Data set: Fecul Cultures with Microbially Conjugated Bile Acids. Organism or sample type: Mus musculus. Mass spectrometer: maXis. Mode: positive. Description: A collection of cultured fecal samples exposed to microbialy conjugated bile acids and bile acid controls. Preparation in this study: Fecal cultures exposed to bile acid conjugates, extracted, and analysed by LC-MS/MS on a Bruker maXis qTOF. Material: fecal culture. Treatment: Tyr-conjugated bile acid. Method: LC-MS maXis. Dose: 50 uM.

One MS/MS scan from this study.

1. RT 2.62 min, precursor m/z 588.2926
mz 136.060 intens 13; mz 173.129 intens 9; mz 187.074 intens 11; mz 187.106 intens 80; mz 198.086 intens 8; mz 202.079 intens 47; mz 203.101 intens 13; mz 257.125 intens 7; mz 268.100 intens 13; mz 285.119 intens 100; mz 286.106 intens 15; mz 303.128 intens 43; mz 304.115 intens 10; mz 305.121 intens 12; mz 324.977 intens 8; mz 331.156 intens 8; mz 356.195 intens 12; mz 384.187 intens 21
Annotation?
C24H42N7O10+; most likely C24H41N7O10 as [M+H]+. No structure assigned. A better scan would help confirm this.
Peak formulas, by exact mass: 257.125 = C15H17N2O2+; 198.086 = C8H12N3O3+; 187.106 = C8H15N2O3+; 187.074 = C12H11O2+
